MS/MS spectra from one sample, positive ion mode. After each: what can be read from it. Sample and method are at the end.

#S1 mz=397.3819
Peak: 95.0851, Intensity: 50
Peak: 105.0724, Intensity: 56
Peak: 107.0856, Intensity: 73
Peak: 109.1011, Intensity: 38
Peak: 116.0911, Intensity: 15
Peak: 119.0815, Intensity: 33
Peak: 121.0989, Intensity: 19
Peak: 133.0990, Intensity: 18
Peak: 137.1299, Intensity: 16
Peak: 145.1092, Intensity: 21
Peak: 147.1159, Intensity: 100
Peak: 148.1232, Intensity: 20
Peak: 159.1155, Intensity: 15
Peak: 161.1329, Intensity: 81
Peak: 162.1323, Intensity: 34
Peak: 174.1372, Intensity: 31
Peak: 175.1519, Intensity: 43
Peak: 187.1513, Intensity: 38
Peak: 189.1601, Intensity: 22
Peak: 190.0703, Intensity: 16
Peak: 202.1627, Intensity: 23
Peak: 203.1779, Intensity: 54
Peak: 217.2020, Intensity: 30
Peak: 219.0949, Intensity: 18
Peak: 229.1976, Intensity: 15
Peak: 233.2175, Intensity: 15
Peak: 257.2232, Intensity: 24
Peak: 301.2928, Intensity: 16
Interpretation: Tentative composition C29H49+. Some main peaks are unassigned, so the spectrum may be mixed. Retention time: 8.4 min.

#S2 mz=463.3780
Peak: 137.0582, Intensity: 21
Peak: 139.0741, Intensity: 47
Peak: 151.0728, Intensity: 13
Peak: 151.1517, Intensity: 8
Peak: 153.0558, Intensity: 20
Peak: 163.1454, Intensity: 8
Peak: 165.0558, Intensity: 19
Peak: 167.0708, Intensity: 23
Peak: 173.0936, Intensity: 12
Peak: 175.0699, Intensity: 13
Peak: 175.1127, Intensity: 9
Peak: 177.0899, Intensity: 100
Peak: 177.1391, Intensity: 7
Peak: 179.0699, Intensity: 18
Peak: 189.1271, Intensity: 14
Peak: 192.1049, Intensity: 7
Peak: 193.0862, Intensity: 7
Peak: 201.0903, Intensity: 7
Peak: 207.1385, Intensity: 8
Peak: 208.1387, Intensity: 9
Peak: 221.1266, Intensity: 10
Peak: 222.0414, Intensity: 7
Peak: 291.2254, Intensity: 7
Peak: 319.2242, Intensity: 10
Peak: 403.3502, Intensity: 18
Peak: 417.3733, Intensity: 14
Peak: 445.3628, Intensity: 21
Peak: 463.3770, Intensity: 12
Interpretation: Tentative composition C29H51O4+. Retention time: 9.0 min.
Peak formulas, by exact mass: 463.3770 C29H51O4+ (precursor); 417.3733 C28H49O2+ (loss of CH2O2); 319.2242 C20H31O3+; 207.1385 C13H19O2+; 201.0903 C13H13O2+; 193.0862 C11H13O3+; 189.1271 C13H17O+; 179.0699 C10H11O3+; 177.0899 C11H13O2+; 175.1127 C12H15O+; 167.0708 C9H11O3+; 165.0558 C9H9O3+; 153.0558 C8H9O3+; 139.0741 C8H11O2+
Structure candidates for C29H50O4 [M+H]+, most likely first: Alpha-Tocospiro A, CC(=O)C1(O)C(C)=C(C)C(=O)C12CCC(C)(CCCC(C)CCCC(C)CCCC(C)C)O2 (19%); CC(=O)C12OC(C)(CCCC(C)CCCC(C)CCCC(C)C)CCC1(O)C(=O)C(C)=C2C (6%); none of these (75%)

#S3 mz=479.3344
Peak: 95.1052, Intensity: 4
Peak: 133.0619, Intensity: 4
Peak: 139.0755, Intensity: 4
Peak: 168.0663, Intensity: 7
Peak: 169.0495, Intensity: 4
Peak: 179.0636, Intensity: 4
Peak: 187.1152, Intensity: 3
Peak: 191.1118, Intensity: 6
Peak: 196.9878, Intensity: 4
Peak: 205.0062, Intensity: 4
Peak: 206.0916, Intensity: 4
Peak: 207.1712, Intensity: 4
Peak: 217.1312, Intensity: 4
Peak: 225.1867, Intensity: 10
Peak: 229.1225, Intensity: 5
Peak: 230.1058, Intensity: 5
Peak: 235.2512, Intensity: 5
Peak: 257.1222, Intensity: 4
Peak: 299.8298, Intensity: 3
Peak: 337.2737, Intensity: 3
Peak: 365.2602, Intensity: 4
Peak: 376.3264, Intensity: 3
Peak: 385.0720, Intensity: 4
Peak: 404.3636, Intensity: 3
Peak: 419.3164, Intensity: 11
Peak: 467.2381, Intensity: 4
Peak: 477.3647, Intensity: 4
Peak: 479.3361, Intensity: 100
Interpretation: Losses from the precursor: C2H4O2 to 419.3164. No formula scored well. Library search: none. Retention time: 8.2 min.

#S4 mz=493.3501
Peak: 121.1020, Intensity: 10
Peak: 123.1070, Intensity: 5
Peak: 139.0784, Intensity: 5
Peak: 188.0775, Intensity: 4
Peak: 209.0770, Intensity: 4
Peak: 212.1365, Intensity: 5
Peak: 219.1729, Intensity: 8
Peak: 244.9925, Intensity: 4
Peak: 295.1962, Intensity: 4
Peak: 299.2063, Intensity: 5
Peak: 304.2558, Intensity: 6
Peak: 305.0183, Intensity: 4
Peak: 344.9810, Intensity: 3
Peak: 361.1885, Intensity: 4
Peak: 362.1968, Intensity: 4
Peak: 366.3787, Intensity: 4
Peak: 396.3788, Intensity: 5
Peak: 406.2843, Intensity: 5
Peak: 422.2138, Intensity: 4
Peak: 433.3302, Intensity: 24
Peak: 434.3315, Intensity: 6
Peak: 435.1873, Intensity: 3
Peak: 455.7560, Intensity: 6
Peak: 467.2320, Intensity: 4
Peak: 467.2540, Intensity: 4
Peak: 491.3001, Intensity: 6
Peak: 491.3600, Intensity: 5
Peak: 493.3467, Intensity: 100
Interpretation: Tentative composition C27H50NaO6+. Retention time: 8.5 min.

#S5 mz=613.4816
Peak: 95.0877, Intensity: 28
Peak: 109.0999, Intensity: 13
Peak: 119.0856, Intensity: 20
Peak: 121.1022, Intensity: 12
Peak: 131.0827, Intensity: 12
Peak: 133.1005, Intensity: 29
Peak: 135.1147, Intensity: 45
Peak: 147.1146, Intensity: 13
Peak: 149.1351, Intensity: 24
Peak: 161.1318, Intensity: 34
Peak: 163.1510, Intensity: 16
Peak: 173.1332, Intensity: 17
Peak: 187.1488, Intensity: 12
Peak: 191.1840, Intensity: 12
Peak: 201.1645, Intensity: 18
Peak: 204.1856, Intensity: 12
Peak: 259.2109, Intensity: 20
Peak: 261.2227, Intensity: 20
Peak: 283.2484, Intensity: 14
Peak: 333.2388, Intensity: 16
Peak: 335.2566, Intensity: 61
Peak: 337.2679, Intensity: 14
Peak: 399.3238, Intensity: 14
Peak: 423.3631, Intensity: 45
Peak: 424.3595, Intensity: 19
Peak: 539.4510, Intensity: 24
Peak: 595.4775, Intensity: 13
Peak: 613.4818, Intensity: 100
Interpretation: Tentative composition C39H65O5+. Retention time: 8.8 min.
Peak formulas, by exact mass: 613.4818 C39H65O5+ (precursor); 423.3631 C30H47O+; 399.3238 C27H43O2+; 335.2566 C21H35O3+; 261.2227 C18H29O+; 201.1645 C15H21+; 187.1488 C14H19+; 173.1332 C13H17+; 161.1318 C12H17+; 133.1005 C10H13+; 121.1022 C9H13+; 119.0856 C9H11+; 109.0999 C8H13+

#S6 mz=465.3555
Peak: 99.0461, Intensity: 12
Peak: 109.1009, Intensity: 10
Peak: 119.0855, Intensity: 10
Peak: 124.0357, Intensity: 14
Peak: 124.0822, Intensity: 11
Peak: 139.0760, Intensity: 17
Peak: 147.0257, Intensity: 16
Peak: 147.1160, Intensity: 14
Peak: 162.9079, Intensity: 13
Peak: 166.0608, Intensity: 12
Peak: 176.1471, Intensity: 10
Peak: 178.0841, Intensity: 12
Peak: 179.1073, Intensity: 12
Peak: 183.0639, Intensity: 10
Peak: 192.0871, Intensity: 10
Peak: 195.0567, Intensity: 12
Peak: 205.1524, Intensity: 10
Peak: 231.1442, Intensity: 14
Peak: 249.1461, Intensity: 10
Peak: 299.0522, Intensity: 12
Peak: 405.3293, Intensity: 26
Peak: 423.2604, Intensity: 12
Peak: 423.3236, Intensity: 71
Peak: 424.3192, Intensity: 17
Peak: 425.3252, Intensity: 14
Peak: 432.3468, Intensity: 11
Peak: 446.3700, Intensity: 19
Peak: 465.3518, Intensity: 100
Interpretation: By mass alone: 119.0855 C9H11+, 109.1009 C8H13+. No formula scored well. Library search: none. Retention time: 8.6 min.

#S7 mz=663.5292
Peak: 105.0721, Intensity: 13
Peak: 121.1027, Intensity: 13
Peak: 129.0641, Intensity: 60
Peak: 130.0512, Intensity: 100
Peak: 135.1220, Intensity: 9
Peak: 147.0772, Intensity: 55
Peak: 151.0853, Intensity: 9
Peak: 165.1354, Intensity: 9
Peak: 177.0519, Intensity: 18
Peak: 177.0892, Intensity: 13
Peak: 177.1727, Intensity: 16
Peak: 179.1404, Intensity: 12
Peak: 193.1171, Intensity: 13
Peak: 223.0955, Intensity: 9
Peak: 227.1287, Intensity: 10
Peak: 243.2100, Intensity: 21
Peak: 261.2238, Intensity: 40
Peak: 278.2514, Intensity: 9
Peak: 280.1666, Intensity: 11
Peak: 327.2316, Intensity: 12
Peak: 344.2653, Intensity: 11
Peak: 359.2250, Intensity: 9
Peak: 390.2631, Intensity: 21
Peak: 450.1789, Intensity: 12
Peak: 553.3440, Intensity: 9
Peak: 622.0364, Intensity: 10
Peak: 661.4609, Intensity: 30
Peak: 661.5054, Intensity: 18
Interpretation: Tentative composition C39H71N2O6+. The call may need more than this one scan. Retention time: 9.0 min.
Peak formulas, by exact mass: 390.2631 C23H36NO4+; 327.2316 C22H31O2+; 243.2100 C18H27+; 227.1287 C12H19O4+; 223.0955 C12H15O4+; 193.1171 C7H17N2O4+; 179.1404 C7H19N2O3+; 177.0519 C5H9N2O5+; 151.0853 C8H11N2O+; 147.0772 C5H11N2O3+

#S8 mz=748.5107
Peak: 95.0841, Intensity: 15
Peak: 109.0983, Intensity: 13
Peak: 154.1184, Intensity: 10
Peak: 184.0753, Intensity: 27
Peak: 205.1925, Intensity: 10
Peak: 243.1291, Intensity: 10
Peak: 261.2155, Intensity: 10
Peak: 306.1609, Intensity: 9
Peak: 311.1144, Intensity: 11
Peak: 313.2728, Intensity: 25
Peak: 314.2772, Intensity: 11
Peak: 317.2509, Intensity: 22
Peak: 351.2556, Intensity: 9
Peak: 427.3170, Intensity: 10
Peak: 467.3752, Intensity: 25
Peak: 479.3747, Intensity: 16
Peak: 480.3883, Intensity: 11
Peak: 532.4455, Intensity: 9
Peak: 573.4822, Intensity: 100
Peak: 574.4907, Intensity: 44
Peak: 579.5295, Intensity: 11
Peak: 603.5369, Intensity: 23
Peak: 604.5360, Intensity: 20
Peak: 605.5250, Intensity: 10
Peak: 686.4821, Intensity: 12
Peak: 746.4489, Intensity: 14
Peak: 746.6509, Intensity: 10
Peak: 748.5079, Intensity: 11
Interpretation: Tentatively the lipid PS 33:1 (C39H74NO10P, [M+H]+). Retention time: 8.3 min.
Peak formulas, by exact mass: 748.5079 C39H75NO10P+ (precursor); 574.4907 C33H69NO4P+; 532.4455 C30H63NO4P+; 480.3883 C25H54NO7+; 479.3747 C29H51O5+; 467.3752 C28H51O5+; 427.3170 C21H48O6P+; 313.2728 C19H37O3+; 184.0753 C12H10NO+; 95.0841 C7H11+

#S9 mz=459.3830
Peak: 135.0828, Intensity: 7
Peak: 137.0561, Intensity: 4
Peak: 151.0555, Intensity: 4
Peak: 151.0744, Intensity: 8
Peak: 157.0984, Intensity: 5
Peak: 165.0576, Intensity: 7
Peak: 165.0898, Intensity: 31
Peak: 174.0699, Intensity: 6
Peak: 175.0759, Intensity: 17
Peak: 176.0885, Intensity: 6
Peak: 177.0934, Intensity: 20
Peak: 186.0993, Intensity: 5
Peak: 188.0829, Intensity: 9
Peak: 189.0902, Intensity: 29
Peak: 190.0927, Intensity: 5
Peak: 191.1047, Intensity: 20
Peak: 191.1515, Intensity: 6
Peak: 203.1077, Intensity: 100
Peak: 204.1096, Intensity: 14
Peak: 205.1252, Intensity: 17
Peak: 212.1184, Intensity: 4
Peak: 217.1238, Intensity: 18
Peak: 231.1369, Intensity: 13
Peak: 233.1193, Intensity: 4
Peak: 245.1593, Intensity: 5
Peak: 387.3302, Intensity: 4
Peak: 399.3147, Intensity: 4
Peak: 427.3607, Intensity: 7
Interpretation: Tentative composition C30H51O3+. Retention time: 9.0 min.
Peak formulas, by exact mass: 231.1369 C15H19O2+; 217.1238 C14H17O2+; 203.1077 C13H15O2+; 189.0902 C12H13O2+; 175.0759 C11H11O2+; 165.0898 C10H13O2+; 151.0744 C9H11O2+; 151.0555 C12H7+

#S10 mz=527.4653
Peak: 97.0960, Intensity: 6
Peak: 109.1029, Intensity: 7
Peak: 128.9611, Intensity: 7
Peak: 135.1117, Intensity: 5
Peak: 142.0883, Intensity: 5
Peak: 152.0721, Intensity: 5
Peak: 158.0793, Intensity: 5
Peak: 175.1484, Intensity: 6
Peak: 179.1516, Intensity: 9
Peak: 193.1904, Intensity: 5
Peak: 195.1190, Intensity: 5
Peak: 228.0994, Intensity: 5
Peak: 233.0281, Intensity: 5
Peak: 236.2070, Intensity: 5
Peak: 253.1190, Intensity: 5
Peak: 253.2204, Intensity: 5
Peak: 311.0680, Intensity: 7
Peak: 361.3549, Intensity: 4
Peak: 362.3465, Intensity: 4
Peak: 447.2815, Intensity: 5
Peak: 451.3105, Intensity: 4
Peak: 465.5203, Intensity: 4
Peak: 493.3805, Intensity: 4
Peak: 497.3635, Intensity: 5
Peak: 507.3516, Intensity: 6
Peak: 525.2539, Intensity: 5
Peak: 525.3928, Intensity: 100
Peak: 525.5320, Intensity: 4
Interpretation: Ion formula C32H63O5+; adduct and structure open. A better scan would help confirm this. Some main peaks are unassigned, so the spectrum may be mixed. Retention time: 8.9 min.

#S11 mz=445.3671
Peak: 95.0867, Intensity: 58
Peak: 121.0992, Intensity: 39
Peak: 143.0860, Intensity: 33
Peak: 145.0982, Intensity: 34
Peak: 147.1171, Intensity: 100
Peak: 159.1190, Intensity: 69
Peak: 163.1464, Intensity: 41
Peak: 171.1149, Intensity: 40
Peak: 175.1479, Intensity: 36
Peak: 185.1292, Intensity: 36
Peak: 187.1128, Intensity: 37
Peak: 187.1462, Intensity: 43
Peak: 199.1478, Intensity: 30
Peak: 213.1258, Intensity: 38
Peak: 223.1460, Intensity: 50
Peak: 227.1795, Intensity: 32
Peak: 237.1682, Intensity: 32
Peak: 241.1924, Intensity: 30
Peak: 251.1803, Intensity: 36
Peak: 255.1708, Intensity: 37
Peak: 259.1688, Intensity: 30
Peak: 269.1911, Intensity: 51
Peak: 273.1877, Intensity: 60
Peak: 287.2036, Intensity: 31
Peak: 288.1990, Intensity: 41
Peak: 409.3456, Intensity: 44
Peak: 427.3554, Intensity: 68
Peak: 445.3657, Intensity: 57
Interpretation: Ion formula C29H49O3+; adduct and structure open. Retention time: 8.3 min.

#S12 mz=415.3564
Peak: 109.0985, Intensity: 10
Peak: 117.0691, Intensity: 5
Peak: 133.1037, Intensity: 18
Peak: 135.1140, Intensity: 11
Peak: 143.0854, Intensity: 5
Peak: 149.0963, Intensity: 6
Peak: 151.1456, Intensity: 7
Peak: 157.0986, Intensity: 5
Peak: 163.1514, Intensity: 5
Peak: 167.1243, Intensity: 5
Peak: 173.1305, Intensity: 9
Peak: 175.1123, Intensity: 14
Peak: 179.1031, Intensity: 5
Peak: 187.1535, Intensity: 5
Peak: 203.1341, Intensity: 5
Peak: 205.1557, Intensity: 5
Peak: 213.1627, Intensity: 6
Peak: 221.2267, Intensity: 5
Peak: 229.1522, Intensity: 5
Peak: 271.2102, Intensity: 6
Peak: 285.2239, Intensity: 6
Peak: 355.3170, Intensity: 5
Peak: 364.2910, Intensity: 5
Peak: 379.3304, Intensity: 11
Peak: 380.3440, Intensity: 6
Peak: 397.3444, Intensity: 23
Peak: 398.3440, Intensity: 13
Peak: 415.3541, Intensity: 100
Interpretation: Ion formula C28H47O2+; adduct and structure open. Retention time: 8.4 min.

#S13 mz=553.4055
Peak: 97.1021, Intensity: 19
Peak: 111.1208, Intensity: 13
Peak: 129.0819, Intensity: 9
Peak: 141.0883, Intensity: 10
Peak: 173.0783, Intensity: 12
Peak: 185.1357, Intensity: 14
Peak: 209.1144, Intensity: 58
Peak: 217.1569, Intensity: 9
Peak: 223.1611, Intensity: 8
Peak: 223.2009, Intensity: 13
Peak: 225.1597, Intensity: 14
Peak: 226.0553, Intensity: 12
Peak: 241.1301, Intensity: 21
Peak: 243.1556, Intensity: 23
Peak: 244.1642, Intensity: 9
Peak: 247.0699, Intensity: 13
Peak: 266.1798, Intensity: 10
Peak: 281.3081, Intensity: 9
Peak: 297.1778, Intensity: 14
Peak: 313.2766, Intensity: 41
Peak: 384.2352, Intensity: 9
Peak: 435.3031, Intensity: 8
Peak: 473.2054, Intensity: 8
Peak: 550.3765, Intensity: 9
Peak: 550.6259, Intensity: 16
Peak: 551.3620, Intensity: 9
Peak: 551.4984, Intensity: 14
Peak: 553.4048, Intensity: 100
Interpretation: By mass alone: 97.1021 C7H13+. No formula scored well. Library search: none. Retention time: 8.7 min.

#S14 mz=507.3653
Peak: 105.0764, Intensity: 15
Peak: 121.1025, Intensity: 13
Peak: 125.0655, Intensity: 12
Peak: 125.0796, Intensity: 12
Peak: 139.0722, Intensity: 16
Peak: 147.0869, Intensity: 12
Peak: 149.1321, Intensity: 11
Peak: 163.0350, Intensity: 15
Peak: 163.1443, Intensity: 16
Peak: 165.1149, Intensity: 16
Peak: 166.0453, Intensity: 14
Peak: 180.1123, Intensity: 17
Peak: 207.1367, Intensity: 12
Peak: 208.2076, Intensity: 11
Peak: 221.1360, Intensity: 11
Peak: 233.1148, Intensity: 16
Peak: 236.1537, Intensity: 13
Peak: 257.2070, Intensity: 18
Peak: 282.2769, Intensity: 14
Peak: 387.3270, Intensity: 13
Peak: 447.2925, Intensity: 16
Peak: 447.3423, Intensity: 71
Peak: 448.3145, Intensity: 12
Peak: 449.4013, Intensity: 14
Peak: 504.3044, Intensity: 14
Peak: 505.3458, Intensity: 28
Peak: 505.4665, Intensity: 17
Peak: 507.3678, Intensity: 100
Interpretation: Losses from the precursor: C2H4O2 to 447.3423. By mass alone: 149.1321 C11H17+. No formula scored well. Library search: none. Retention time: 9.0 min.

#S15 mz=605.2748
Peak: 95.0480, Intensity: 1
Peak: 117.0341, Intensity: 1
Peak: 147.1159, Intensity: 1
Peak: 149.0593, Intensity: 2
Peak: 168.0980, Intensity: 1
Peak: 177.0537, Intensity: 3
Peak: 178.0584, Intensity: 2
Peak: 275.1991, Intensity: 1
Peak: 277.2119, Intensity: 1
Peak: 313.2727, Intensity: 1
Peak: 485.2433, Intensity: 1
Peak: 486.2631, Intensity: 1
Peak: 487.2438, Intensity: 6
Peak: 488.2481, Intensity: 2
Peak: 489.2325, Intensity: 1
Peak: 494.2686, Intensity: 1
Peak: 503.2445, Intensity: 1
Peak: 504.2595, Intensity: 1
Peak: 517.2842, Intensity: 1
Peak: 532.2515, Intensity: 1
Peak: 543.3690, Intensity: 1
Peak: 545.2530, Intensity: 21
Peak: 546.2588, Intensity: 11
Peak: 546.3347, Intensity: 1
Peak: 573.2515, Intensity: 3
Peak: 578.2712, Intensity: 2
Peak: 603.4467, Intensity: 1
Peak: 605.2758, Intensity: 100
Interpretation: Losses from the precursor: CH4O to 573.2515, C2H4O2 to 545.2530. No formula scored well. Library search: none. Retention time: 8.1 min.

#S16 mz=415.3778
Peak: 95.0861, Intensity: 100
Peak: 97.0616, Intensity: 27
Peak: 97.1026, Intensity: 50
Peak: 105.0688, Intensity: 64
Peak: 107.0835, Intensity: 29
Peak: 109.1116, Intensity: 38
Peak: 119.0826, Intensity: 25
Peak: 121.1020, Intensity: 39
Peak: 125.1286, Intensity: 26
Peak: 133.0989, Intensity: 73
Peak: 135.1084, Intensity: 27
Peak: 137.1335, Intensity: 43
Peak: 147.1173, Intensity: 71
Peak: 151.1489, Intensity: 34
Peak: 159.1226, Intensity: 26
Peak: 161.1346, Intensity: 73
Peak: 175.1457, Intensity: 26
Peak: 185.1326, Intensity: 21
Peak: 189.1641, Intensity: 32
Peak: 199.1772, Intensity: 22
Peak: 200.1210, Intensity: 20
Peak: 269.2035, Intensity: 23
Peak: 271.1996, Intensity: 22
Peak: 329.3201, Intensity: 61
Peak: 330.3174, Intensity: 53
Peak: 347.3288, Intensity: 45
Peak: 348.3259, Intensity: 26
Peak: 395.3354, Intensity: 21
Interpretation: By mass alone: 159.1226 C6H15N4O+, 151.1489 C11H19+, 147.1173 C11H15+, 137.1335 C10H17+, 121.1020 C9H13+, 95.0861 C7H11+. No formula scored well. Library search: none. Retention time: 8.0 min.

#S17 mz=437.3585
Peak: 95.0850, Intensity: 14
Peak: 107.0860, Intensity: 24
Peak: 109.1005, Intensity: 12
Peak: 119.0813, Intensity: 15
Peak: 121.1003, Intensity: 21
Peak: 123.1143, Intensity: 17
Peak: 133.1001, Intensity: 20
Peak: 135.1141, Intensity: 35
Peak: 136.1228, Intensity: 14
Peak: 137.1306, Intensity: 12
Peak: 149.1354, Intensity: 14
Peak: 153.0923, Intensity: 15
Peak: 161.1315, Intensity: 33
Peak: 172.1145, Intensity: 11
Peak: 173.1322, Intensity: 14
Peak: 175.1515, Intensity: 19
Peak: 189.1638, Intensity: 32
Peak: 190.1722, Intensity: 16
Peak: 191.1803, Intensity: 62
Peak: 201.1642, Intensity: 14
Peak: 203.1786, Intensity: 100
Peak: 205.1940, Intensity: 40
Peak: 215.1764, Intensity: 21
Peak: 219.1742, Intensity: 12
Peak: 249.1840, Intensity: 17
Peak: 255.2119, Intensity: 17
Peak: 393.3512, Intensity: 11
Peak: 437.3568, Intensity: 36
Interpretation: By mass alone: 153.0923 C9H13O2+, 107.0860 C8H11+. No formula scored well. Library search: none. Retention time: 8.0 min.

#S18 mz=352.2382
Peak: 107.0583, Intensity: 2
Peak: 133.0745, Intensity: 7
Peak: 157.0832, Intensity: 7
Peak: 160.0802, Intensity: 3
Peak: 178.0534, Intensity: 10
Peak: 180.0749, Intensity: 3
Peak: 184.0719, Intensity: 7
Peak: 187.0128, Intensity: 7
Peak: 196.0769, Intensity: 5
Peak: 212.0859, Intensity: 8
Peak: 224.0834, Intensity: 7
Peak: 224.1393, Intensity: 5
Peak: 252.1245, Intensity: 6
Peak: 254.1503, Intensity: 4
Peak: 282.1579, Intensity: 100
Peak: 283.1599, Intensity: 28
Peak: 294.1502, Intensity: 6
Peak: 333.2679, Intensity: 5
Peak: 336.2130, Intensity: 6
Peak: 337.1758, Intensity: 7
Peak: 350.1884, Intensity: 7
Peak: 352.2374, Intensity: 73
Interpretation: Ranked ion formulas (unconfirmed): C22H30N3O+ (35% of fragment height). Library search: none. Retention time: 8.8 min.

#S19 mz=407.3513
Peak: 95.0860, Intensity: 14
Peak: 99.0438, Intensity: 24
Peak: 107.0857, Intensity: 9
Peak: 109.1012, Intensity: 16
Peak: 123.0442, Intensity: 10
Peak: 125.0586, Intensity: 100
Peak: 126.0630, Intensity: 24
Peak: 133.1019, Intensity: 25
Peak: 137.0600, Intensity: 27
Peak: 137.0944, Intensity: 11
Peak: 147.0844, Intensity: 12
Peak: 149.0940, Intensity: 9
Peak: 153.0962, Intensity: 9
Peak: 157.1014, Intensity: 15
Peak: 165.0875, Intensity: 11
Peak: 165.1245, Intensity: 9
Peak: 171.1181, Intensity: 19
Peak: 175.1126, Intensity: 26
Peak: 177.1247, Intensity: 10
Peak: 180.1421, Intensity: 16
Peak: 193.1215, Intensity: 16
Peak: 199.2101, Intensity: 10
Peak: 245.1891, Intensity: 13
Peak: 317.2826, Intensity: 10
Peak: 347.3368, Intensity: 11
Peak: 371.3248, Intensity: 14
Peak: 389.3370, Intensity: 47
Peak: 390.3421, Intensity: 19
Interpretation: Tentative composition C26H47O3+. Retention time: 9.0 min.
Peak formulas, by exact mass: 317.2826 C22H37O+ (loss of C4H10O2); 193.1215 C12H17O2+; 175.1126 C12H15O+; 171.1181 C13H15+; 157.1014 C12H13+; 137.0600 C8H9O2+; 133.1019 C10H13+; 125.0586 C7H9O2+; 123.0442 C7H7O2+; 109.1012 C8H13+; 107.0857 C8H11+; 99.0438 C5H7O2+; 95.0860 C7H11+

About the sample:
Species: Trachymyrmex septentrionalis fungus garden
Mass spectrometer: maXis
Preparation in this study: Fungus gardens extracted with dichloromethane:methanol 2:1; UltiMate 3000 UPLC, Kinetex C18 1.7 um 50x2.1 mm column, maXis Q-TOF, ESI positive.
Extract: dichloromethane-methanol 2:1
Latitude and longitude as deposited: 34.41 N, 78.98 W
Material: fungus garden
Method: reverse phase C18, ESI positive, maXis Q-TOF
Dataset: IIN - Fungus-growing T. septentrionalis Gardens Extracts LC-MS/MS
